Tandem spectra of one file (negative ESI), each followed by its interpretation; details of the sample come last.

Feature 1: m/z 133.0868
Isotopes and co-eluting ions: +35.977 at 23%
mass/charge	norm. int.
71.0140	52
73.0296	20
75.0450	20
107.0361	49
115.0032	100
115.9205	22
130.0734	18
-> Best ion formula, uncertain: C6H13O3-. Much of the strong signal is not assigned to this ion. Retention time: 788 s. Energy setting: 40.

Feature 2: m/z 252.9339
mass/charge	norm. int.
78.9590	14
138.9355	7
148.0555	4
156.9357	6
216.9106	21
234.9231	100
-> Likely inorganic or metal-containing ion. Retention time: 789 s. Energy setting: 40.

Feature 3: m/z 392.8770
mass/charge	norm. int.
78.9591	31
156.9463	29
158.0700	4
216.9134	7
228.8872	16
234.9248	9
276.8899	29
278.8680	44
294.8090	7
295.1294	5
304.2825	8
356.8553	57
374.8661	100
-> Likely inorganic or metal-containing ion. Retention time: 789 s. Energy setting: 40.

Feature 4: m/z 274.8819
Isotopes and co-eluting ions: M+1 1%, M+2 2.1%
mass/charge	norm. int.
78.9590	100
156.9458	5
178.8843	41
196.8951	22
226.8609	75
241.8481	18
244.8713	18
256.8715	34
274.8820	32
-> Likely inorganic or metal-containing ion. Retention time: 790 s. Energy setting: 40.

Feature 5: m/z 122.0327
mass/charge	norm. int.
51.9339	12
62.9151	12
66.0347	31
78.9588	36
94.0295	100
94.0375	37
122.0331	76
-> Neutral losses: CO to 94.0375. Retention time: 791 s. Energy setting: 40.

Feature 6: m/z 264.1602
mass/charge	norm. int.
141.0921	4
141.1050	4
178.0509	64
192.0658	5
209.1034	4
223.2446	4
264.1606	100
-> Best ion formula, uncertain: C15H22NO3-. Retention time: 791 s. Energy setting: 40.
Peaks:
141.0921 C8H13O2-
178.0509 C9H8NO3- (C6H14 lost)
192.0658 C10H10NO3- (C5H12 lost)
264.1606 C15H22NO3- (precursor)

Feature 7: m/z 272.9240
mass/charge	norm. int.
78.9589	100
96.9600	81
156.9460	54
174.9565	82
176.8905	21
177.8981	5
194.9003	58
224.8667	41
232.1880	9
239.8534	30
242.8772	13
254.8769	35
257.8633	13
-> Likely inorganic or metal-containing ion. The spectrum may be mixed. Retention time: 792 s. Energy setting: 40.

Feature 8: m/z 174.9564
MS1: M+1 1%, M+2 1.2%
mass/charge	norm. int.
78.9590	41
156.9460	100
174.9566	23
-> Likely Medronic acid, O=P(O)(O)CP(=O)(O)O (CH6O6P2, [M-H]-). Retention time: 792 s. Energy setting: 40.
Peaks:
78.9590 O3P- metaphosphate
156.9460 CH3O5P2- (H2O lost)
174.9566 CH5O6P2- (precursor)
Ranked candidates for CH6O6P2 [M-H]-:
Medronic acid, O=P(O)(O)CP(=O)(O)O (0.81)
something else (0.19)

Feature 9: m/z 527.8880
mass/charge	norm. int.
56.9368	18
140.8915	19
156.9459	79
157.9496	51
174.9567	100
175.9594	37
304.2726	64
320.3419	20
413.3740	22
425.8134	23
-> Likely inorganic or metal-containing ion. Retention time: 792 s. Energy setting: 40.

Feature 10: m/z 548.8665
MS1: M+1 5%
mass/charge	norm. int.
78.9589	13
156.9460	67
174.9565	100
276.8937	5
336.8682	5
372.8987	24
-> Likely inorganic or metal-containing ion. Retention time: 795 s. Energy setting: 40.

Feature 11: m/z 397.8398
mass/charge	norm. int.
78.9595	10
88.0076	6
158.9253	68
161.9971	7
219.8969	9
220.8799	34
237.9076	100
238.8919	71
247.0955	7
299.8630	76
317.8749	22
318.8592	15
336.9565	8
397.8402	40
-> Likely inorganic or metal-containing ion. Retention time: 795 s. Energy setting: 40.

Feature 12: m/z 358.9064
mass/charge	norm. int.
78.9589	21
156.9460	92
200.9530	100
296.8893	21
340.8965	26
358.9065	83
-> Likely inorganic or metal-containing ion. Retention time: 796 s. Energy setting: 40.

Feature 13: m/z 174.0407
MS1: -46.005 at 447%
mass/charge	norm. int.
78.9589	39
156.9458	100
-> Best ion formula, uncertain: C6H8NO5-. Much of the strong signal is not assigned to this ion. Retention time: 799 s. Energy setting: 40.

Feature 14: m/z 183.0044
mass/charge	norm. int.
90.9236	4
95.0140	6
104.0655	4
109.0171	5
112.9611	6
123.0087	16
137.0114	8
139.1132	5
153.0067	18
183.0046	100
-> Ion C6H3N2O5-, likely [M-H]- of C6H4N2O5; structure open. Retention time: 799 s. Energy setting: 40.

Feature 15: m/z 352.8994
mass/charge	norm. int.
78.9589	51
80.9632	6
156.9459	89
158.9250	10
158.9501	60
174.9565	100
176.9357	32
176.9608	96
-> Likely inorganic or metal-containing ion. The spectrum may be mixed. Retention time: 800 s. Energy setting: 40.

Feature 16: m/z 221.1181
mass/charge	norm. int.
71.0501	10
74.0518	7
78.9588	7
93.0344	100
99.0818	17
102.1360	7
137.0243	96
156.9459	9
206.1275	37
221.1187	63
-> [M-H]- of C13H18O3; a weak lead is Hexyl salicylate, CCCCCCOC(=O)c1ccccc1O or something close to it. Class: Benzene and substituted derivatives. Retention time: 800 s. Energy setting: 40.
Peaks:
71.0501 C4H7O-
93.0344 C6H5O-
99.0818 C6H11O-
137.0243 C7H5O3- (C6H12 lost)
221.1187 C13H17O3- (precursor)
Ranked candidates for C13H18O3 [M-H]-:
Hexyl salicylate, CCCCCCOC(=O)c1ccccc1O (0.39)
something else (0.61)

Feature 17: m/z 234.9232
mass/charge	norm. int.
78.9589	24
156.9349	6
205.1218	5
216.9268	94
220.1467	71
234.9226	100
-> Likely inorganic or metal-containing ion. The spectrum may be mixed. Retention time: 803 s. Energy setting: 40.

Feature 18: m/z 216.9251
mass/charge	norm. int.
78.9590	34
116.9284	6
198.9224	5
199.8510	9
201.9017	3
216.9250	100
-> Likely inorganic or metal-containing ion. Retention time: 803 s. Energy setting: 40.

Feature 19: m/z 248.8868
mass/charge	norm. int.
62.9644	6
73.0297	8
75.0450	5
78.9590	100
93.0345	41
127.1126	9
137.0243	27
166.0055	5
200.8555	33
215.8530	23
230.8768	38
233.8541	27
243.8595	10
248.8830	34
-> Likely inorganic or metal-containing ion. The spectrum may be mixed. Retention time: 804 s. Energy setting: 40.

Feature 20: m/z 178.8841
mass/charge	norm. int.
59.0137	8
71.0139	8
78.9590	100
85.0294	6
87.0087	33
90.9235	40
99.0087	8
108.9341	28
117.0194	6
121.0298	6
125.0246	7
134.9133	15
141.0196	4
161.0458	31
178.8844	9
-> Unknown. The spectrum may be mixed. Retention time: 804 s. Energy setting: 40.

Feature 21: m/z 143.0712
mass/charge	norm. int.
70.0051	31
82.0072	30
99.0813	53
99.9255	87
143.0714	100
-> Composition C7H11O3-; not identified further. The spectrum may be mixed. Retention time: 805 s. Energy setting: 40.

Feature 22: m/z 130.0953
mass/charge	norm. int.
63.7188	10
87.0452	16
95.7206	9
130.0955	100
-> Composition C7H13O2-; not identified further. The selected precursor is its M+1 isotope peak. Retention time: 805 s. Energy setting: 40.

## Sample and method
MS platform: Thermo Q Exactive HF-X Orbitrap
Study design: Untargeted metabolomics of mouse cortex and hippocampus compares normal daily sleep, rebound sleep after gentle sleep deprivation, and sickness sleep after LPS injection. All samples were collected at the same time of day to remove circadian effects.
Method: data-dependent MS/MS, negative mode
Run type: pooled QC
Sample: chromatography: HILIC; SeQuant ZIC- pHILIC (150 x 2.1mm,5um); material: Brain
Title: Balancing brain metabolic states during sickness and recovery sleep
